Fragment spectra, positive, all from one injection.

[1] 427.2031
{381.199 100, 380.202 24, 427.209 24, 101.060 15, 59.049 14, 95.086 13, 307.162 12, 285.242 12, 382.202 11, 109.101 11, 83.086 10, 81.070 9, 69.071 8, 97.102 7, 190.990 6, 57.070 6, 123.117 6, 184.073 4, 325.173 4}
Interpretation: Neutral losses: CH2O2 to 381.199. Low-mass fragments fit 123.117 C9H15+, 109.101 C8H13+, 101.060 C5H9O2+, 97.102 C7H13+, 95.086 C7H11+, 83.086 C6H11+, 81.070 C6H9+, 69.071 C5H9+, 59.049 C3H7O+, 57.070 C4H9+. Formula: undetermined. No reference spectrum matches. RT 27.4 min.

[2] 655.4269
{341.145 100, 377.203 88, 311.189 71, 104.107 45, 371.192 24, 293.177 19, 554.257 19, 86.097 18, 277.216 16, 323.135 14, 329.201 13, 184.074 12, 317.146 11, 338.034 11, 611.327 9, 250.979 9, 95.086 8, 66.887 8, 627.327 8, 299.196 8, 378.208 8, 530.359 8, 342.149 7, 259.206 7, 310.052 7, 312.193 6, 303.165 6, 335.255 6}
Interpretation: Low-mass fragments fit 104.107 C5H14NO+, 95.086 C7H11+, 86.097 C5H12N+. Possible markers: 104.107 (choline). Tentative formulas, best first: C33H59N4O9+ (score 0.12, explains 79%). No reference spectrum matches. RT 27.4 min.

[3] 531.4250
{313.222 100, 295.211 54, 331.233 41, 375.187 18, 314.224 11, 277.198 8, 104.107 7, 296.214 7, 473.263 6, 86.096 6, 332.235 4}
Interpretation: Low-mass fragments fit 104.107 C5H14NO+, 86.096 C5H12N+. Formula: undetermined. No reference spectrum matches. RT 27.4 min.

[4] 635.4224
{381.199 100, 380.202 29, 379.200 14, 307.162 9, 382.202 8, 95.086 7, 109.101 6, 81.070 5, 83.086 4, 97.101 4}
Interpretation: Low-mass fragments fit 109.101 C8H13+, 95.086 C7H11+. Formula: undetermined. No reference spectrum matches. RT 27.4 min.

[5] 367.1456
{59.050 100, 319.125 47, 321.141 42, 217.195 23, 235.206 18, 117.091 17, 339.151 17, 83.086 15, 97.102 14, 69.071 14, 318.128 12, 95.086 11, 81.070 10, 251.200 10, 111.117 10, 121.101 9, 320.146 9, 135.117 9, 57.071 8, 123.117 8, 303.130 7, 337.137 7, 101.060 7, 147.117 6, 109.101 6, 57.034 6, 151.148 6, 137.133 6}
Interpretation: Neutral losses: CO to 339.151, CH2O2 to 321.141. Tentative formulas, best first: C21H20FN2O3+ (score 0.59, explains 85%); C23H24ClO2+ (score 0.29, explains 77%). If right, neutral C21H19FN2O3, [M+H]+. Under C21H20FN2O3+: peaks explained: 339.151 C20H20FN2O2+, 337.137 C20H18FN2O2+, 321.141 C20H18FN2O+, 319.125 C20H16FN2O+, 303.130 C20H16FN2+, 147.117 C11H15+, 135.117 C10H15+, 123.117 C9H15+, 121.101 C9H13+, 117.091 C6H13O2+, 109.101 C8H13+, 101.060 C5H9O2+, 97.102 C7H13+, 95.086 C7H11+, 83.086 C6H11+, 81.070 C6H9+, 69.071 C5H9+, 59.050 C3H7O+, 57.071 C4H9+, 57.034 C3H5O+. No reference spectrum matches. RT 27.5 min.

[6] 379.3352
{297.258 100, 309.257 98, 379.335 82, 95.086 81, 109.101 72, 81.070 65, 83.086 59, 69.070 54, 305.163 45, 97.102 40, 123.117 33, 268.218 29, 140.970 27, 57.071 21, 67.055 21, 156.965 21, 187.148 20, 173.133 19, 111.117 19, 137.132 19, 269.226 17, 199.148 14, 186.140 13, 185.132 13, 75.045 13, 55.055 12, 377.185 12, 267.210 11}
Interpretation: Ion formula probably C28H43+. Estimated probability 0.62. RT 27.5 min.
Fragment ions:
  379.335: precursor
  309.257: C23H33+
  297.258: C22H33+
  269.226: C20H29+
  268.218: C20H28+•
  267.210: C20H27+
  199.148: C15H19+
  187.148: C14H19+
  186.140: C14H18+•
  185.132: C14H17+
  173.133: C13H17+
  137.132: C10H17+
  123.117: C9H15+
  111.117: C8H15+
  109.101: C8H13+
  97.102: C7H13+
  95.086: C7H11+
  83.086: C6H11+
  81.070: C6H9+
  69.070: C5H9+
  67.055: C5H7+
  57.071: C4H9+
  55.055: C4H7+

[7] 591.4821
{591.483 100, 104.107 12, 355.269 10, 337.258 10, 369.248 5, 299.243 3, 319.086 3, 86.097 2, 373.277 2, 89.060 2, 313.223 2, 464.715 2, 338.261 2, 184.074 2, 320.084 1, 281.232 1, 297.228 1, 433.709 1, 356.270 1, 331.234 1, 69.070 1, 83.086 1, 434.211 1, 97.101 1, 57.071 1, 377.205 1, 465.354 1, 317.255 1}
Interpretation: Low-mass fragments fit 104.107 C5H14NO+, 89.060 C4H9O2+, 86.097 C5H12N+, 83.086 C6H11+, 69.070 C5H9+. Possible markers: 104.107 (choline). Formula: undetermined. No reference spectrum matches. RT 27.5 min.

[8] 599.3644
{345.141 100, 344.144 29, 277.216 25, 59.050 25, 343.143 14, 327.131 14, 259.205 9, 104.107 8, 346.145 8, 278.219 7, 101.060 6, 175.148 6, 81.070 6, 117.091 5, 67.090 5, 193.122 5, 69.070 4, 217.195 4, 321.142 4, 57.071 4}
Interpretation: Low-mass fragments fit 117.091 C6H13O2+, 104.107 C5H14NO+, 101.060 C5H9O2+, 81.070 C6H9+, 59.050 C3H7O+. Formula: undetermined. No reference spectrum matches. RT 27.5 min.

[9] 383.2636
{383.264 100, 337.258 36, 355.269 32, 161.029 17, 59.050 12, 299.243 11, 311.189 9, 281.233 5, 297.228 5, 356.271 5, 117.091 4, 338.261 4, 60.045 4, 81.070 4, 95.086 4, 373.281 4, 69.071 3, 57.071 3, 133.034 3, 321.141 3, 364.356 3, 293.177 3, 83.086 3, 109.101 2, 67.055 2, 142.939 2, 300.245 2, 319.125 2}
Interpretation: Neutral losses: CO to 355.269. Low-mass fragments fit 109.101 C8H13+, 95.086 C7H11+, 83.086 C6H11+, 81.070 C6H9+, 69.071 C5H9+, 67.055 C5H7+, 60.045 C2H6NO+, 59.050 C3H7O+, 57.071 C4H9+. Formula: undetermined. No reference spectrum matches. RT 27.5 min.

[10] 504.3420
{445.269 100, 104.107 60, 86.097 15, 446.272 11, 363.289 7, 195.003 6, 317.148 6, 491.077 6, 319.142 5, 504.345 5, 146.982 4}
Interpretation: A weak lead: LPC O-16:0, C24H52NO6P, [M+Na]+. Estimated probability 0.62. RT 27.5 min.
Fragment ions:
  504.345: precursor
  445.269: C21H43NaO6P+
  317.148: C13H27NaO5P+
  195.003: C3H9NaO6P+
  146.982: C2H5NaO4P+
  104.107: C5H14NO+
  86.097: C5H12N+

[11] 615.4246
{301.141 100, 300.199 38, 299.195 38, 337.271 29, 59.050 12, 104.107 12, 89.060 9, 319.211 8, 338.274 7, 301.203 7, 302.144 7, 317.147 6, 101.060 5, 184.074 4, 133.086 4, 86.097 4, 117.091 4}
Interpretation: Low-mass fragments fit 104.107 C5H14NO+, 101.060 C5H9O2+, 89.060 C4H9O2+, 59.050 C3H7O+. Formula: undetermined. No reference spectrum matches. RT 27.5 min.

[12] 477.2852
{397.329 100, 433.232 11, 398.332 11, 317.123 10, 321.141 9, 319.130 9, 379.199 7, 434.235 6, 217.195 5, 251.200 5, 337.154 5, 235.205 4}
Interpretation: Likely formula C22H46O7S ([M+Na]+, ion C22H46NaO7S+). Class: Organic sulfuric acids and derivatives. Estimated probability 0.81. RT 27.5 min.
Fragment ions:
  397.329: C22H46NaO4+
  251.200: C16H27O2+
  235.205: C16H27O+
  217.195: C16H25+
Chance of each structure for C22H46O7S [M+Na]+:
  2-[2-(2-hexadecoxyethoxy)ethoxy]ethyl hydrogen sulfate, CCCCCCCCCCCCCCCCOCCOCCOCCOS(=O)(=O)O, p=26%
  none of these, p=74%

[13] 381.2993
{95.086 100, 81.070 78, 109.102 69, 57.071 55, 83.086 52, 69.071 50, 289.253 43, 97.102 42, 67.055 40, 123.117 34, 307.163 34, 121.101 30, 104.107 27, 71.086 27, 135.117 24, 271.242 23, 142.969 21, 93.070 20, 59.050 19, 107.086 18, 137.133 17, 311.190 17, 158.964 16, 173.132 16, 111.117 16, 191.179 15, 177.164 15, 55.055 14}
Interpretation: A weak lead: MG 20:3, C23H40O4, [M+H]+. Estimated probability 0.66. RT 27.6 min.
Fragment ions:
  289.253: C20H33O+
  271.242: C20H31+
  191.179: C14H23+
  177.164: C13H21+
  173.132: C13H17+
  137.133: C10H17+
  135.117: C10H15+
  123.117: C9H15+
  121.101: C9H13+
  111.117: C8H15+
  109.102: C8H13+
  107.086: C8H11+
  97.102: C7H13+
  95.086: C7H11+
  93.070: C7H9+
  83.086: C6H11+
  81.070: C6H9+
  71.086: C5H11+
  69.071: C5H9+
  67.055: C5H7+
  59.050: C3H7O+
  57.071: C4H9+
  55.055: C4H7+

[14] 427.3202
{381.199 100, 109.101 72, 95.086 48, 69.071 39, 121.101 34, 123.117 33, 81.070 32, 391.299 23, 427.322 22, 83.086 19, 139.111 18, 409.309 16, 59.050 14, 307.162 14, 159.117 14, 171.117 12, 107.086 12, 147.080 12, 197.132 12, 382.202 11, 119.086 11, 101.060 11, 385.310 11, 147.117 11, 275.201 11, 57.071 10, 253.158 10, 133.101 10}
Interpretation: Ion formula C28H43O3+; adduct and structure open. Estimated probability 0.99. RT 27.6 min.
Fragment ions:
  427.322: precursor
  391.299: C28H39O+
  385.310: C26H41O2+
  275.201: C18H27O2+
  197.132: C15H17+
  171.117: C13H15+
  159.117: C12H15+
  147.117: C11H15+
  147.080: C10H11O+
  139.111: C9H15O+
  133.101: C10H13+
  123.117: C9H15+
  121.101: C9H13+
  119.086: C9H11+
  109.101: C8H13+
  107.086: C8H11+
  101.060: C5H9O2+
  95.086: C7H11+
  83.086: C6H11+
  81.070: C6H9+
  69.071: C5H9+
  59.050: C3H7O+
  57.071: C4H9+

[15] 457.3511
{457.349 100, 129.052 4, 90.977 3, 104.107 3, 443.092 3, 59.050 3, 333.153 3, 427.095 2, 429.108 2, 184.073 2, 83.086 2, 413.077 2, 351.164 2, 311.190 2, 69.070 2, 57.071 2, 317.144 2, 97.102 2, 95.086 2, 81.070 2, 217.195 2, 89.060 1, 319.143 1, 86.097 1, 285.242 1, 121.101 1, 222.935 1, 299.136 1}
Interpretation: Low-mass fragments fit 121.101 C9H13+, 104.107 C5H14NO+, 97.102 C7H13+, 95.086 C7H11+, 89.060 C4H9O2+, 86.097 C5H12N+, 83.086 C6H11+, 81.070 C6H9+, 69.070 C5H9+, 59.050 C3H7O+, 57.071 C4H9+. Possible markers: 104.107 (choline), 89.060 (polyethylene glycol unit). Formula: undetermined. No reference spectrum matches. RT 27.6 min.

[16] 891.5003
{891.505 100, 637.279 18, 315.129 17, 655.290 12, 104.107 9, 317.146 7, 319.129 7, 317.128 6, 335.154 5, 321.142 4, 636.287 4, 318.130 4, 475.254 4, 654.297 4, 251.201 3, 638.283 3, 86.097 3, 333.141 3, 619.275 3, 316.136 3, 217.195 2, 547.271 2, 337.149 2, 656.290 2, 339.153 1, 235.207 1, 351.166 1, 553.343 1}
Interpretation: Low-mass fragments fit 104.107 C5H14NO+, 86.097 C5H12N+. Possible markers: 104.107 (choline). Formula: undetermined. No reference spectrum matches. RT 27.6 min.

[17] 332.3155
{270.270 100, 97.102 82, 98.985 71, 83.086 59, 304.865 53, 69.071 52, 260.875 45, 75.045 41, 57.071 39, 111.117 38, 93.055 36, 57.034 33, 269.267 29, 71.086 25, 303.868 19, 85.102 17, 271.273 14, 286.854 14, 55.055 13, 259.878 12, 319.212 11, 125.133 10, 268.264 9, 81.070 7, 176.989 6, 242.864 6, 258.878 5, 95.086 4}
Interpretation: Ion formula probably C19H42NO3+. Estimated probability 0.86. RT 27.6 min.
Fragment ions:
  268.264: C17H34NO+
  125.133: C9H17+
  111.117: C8H15+
  97.102: C7H13+
  95.086: C7H11+
  93.055: C3H9O3+
  85.102: C6H13+
  83.086: C6H11+
  81.070: C6H9+
  75.045: C3H7O2+
  71.086: C5H11+
  69.071: C5H9+
  57.071: C4H9+
  57.034: C3H5O+
  55.055: C4H7+

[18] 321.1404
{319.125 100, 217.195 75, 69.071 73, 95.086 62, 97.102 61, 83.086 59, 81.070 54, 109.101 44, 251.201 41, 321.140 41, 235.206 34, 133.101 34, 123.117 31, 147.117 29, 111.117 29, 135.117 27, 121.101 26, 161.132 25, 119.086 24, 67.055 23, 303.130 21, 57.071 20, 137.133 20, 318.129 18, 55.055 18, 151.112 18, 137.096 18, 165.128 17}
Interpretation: Neutral losses: H2O to 303.130. Low-mass fragments fit 165.128 C11H17O+, 137.133 C10H17+, 135.117 C10H15+, 133.101 C10H13+, 123.117 C9H15+, 121.101 C9H13+, 119.086 C9H11+, 111.117 C8H15+, 109.101 C8H13+, 97.102 C7H13+, 95.086 C7H11+, 83.086 C6H11+, 81.070 C6H9+, 69.071 C5H9+, 67.055 C5H7+, 55.055 C4H7+. Formula: undetermined. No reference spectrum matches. RT 27.7 min.

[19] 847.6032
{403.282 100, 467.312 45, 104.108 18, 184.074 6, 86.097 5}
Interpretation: Ion formula probably C48H83N2O10+. Estimated probability 0.55. RT 27.7 min.
Fragment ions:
  467.312: C25H43N2O6+
  403.282: C20H39N2O6+
  104.108: C5H14NO+
  86.097: C5H12N+

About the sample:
Source: Bathymodiolus azoricus
Instrument: Q Exactive
Preparation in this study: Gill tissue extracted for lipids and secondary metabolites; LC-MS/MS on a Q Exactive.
Material: gill tissue
Dataset: Bathymodiolus comp
Tags: metabolomics
Accession: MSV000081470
